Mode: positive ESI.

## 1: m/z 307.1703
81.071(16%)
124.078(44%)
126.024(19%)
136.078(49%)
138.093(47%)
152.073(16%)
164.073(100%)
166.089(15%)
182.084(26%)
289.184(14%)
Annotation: Low-mass fragments fit 81.071 C6H9+. Retention 270 s.

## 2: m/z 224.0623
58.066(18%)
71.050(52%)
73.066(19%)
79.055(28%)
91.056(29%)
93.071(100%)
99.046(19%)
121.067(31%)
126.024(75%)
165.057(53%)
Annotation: No annotation. Retention 277 s.

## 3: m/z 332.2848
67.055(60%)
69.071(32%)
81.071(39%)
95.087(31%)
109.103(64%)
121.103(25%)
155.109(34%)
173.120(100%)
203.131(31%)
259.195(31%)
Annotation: Low-mass fragments fit 69.071 C5H9+, 67.055 C5H7+. Retention 385 s.

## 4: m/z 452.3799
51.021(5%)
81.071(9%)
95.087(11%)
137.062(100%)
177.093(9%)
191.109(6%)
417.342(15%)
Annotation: Mass differences fit H2O + NH3 to 417.342. Low-mass fragments fit 81.071 C6H9+. Retention 496 s.

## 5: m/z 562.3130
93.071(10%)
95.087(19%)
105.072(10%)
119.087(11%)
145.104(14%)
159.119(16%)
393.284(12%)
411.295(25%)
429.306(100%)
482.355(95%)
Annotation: Mass differences fit SO3 to 482.355. Retention 336 s.

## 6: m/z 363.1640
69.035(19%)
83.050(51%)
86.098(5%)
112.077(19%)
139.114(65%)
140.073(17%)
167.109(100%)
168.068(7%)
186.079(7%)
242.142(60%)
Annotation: Low-mass fragments fit 86.098 C5H12N+, 83.050 C5H7O+, 69.035 C4H5O+. Retention 203 s.

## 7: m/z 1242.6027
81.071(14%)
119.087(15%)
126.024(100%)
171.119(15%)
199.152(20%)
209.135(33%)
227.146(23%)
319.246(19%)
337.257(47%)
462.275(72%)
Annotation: Low-mass fragments fit 81.071 C6H9+. Retention 299 s.

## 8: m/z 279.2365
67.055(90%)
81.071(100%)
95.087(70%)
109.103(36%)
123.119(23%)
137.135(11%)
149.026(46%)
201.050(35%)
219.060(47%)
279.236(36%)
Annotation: Low-mass fragments fit 67.055 C5H7+. Retention 504 s.

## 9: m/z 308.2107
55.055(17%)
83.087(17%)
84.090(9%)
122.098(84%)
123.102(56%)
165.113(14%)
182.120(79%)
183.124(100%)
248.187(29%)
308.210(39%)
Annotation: Low-mass fragments fit 83.087 C6H11+, 55.055 C4H7+. Retention 321 s.

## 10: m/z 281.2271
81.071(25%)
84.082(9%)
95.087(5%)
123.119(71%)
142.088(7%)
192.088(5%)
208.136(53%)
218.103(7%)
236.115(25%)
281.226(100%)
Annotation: Low-mass fragments fit 81.071 C6H9+. Retention 258 s.

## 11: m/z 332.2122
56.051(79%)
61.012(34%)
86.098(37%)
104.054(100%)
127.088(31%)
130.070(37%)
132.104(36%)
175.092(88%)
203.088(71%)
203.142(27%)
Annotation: Low-mass fragments fit 86.098 C5H12N+, 56.051 C3H6N+. Retention 238 s.

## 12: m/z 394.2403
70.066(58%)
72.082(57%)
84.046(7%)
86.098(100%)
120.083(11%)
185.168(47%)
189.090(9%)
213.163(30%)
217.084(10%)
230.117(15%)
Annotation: Low-mass fragments fit 86.098 C5H12N+, 84.046 C4H6NO+, 72.082 C4H10N+, 70.066 C4H8N+. Retention 223 s.

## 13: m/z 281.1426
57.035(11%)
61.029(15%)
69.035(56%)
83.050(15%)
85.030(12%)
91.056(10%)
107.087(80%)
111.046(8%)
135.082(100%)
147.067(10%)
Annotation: Low-mass fragments fit 69.035 C4H5O+, 61.029 C2H5O2+, 57.035 C3H5O+. Retention 403 s.

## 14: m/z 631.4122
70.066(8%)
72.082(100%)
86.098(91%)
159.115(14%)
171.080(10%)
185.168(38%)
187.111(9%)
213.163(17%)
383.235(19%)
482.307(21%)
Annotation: Low-mass fragments fit 86.098 C5H12N+, 72.082 C4H10N+. Retention 266 s.

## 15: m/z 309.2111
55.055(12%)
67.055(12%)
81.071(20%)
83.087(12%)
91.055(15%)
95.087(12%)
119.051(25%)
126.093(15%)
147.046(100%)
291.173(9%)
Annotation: Low-mass fragments fit 83.087 C6H11+, 81.071 C6H9+, 67.055 C5H7+, 55.055 C4H7+. Retention 267 s.

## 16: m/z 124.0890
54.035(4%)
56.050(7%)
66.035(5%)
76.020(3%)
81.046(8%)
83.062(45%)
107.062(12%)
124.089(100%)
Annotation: Mass differences fit NH3 to 107.062. Low-mass fragments fit 83.062 C4H7N2+, 81.046 C4H5N2+, 66.035 C4H4N+, 56.050 C3H6N+, 54.035 C3H4N+. Retention 497 s.

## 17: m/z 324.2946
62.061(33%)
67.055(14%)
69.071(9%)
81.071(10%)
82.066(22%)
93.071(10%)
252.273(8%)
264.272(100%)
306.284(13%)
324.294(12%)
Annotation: Mass differences fit H2O to 306.284, C2H4O2 to 264.272. Low-mass fragments fit 82.066 C5H8N+, 81.071 C6H9+, 69.071 C5H9+, 67.055 C5H7+, 62.061 C2H8NO+. Retention 486 s.

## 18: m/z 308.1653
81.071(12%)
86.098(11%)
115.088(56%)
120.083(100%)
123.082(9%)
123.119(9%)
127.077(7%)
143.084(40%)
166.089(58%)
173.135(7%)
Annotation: Low-mass fragments fit 86.098 C5H12N+, 81.071 C6H9+. Retention 214 s.

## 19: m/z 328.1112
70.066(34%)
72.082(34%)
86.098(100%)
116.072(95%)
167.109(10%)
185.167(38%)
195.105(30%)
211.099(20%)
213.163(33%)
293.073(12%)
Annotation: Mass differences fit H2O + NH3 to 293.073. Low-mass fragments fit 86.098 C5H12N+, 72.082 C4H10N+, 70.066 C4H8N+. Retention 218 s.

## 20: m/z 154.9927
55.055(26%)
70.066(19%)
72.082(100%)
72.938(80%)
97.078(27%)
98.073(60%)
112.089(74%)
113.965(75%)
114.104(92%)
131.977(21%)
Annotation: No confident match or formula. Retention 439 s.

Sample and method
Organism or sample type: Mus musculus
Acquired on: Q Exactive
Title: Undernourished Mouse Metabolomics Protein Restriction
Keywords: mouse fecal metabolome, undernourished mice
